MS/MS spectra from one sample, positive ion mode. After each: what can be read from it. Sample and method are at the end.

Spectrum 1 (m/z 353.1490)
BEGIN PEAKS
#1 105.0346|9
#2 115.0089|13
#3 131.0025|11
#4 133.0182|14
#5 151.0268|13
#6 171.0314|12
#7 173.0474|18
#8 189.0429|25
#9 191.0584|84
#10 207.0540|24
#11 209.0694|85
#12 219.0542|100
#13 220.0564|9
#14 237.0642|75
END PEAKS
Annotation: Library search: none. Ranked ion formulas (unconfirmed): C12H25N4O6S+ (score 0.10, explains 94%). tR 0.8 min.

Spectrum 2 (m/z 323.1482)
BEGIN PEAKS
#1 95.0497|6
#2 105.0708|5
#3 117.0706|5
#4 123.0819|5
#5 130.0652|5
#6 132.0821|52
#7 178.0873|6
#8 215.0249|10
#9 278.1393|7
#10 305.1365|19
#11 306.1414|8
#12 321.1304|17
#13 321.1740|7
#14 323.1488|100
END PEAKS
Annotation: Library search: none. Ranked ion formulas (unconfirmed): C12H23N2O8+ (score 0.13, explains 79%). Precursor loses H2O to 305.1365. tR 3.2 min.

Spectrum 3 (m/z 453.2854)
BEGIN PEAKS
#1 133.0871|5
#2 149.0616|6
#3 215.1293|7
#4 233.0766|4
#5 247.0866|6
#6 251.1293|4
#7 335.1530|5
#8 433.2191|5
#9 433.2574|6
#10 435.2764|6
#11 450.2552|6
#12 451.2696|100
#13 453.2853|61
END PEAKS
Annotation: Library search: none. Ranked ion formulas (unconfirmed): C26H37N4O3+ (score 0.12, explains 83%). tR 4.2 min.

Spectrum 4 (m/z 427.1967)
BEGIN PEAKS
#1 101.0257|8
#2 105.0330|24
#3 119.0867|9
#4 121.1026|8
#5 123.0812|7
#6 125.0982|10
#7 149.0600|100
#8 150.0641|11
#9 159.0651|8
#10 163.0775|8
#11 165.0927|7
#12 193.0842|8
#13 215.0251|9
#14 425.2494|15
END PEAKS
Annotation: Ion formula probably C21H31O9+. Another ion of the same compound would help confirm this. tR 5.1 min.
Peaks: 105.0330 C7H5O+; 119.0867 C9H11+; 121.1026 C9H13+; 123.0812 C8H11O+; 125.0982 C8H13O+; 149.0600 C9H9O2+; 159.0651 C7H11O4+; 163.0775 C10H11O2+; 165.0927 C10H13O2+

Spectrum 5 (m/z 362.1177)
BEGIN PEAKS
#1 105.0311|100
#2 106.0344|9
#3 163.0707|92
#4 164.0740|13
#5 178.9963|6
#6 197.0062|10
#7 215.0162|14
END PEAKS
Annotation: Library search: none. Ranked ion formulas (unconfirmed): C17H20N3O4S+ (score 0.79, explains 92%). If right, neutral C17H19N3O4S, [M+H]+. If C17H20N3O4S+: fragment formulas: 215.0162 C12H7O2S+, 163.0707 C5H11N2O4+, 105.0311 C2H5N2O3+. tR 6.7 min.

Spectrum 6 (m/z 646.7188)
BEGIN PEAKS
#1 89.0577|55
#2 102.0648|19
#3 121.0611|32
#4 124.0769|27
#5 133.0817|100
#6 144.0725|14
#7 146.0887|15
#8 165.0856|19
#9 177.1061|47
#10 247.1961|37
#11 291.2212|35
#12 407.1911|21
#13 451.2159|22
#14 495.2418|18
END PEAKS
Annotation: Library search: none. No formula scored well. Low-mass fragments fit 102.0648 C3H8N3O+. tR 6.9 min.

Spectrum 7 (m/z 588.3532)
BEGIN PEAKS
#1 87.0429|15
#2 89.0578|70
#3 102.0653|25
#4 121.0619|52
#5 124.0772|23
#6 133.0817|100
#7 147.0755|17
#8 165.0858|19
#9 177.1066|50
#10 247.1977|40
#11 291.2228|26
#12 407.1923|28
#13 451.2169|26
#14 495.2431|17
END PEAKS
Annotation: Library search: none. No formula scored well. Low-mass fragments fit 147.0755 C5H11N2O3+, 87.0429 C4H7O2+. tR 6.9 min.

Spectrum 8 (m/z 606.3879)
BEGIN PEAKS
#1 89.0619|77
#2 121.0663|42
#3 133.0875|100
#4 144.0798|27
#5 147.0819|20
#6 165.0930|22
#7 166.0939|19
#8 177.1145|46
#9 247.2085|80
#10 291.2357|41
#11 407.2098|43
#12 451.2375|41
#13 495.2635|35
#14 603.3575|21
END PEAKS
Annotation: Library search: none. No formula scored well. Low-mass fragments fit 89.0619 C4H9O2+. Commonly read as 89.0619 (polyethylene glycol unit), though other structures fit. tR 7.0 min.

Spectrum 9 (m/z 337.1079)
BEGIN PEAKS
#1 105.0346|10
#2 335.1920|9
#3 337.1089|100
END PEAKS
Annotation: [M+Na]+ of C18H18O5, probably Diethylene glycol dibenzoate, O=C(OCCOCCOC(=O)c1ccccc1)c1ccccc1. A better scan would help confirm this. tR 7.1 min.
Peaks: 105.0346 C7H5O+ benzoyl; 337.1089 precursor
Ranked candidates for C18H18O5 [M+Na]+: Diethylene glycol dibenzoate, O=C(OCCOCCOC(=O)c1ccccc1)c1ccccc1: 80%; other: 20%

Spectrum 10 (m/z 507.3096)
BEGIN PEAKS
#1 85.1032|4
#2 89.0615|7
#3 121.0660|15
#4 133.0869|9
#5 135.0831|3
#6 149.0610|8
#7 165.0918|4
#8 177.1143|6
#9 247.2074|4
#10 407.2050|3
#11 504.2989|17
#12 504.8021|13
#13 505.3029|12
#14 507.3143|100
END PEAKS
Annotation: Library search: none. No formula scored well. Low-mass fragments fit 89.0615 C4H9O2+, 85.1032 C6H13+. Commonly read as 89.0615 (polyethylene glycol unit), though other structures fit. tR 7.1 min.

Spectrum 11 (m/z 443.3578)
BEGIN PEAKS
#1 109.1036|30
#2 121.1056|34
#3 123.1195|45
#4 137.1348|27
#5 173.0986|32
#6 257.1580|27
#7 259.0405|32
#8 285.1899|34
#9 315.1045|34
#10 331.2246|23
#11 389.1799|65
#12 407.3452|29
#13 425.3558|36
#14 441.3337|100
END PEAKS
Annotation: Ion formula probably C29H47O3+. A better scan would help confirm this. tR 7.9 min.

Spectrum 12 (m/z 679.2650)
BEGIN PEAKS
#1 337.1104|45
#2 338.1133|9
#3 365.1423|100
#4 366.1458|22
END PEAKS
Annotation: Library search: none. Ranked ion formulas (unconfirmed): C33H43O15+ (score 0.21, explains 81%). tR 8.5 min.

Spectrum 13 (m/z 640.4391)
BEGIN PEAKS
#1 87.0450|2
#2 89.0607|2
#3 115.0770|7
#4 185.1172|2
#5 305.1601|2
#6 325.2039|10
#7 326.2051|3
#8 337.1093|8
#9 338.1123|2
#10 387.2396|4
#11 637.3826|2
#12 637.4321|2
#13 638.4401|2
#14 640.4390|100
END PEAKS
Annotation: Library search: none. Ranked ion formulas (unconfirmed): C33H63NNaO9+ (score 0.11, explains 79%); C42H58NO4+ (score 0.09, explains 79%). Low-mass fragments fit 89.0607 C4H9O2+, 87.0450 C4H7O2+. Commonly read as 89.0607 (polyethylene glycol unit), though other structures fit. tR 8.7 min.

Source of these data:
Organism or sample type: Homo sapiens
MS platform: maXis
Preparation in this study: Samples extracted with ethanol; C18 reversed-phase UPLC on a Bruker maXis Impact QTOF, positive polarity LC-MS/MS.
Clinical group: healthy late preterm infant
Material: oral cavity swab
Method: C18 RP-UPLC maXis Impact positive mode
Repository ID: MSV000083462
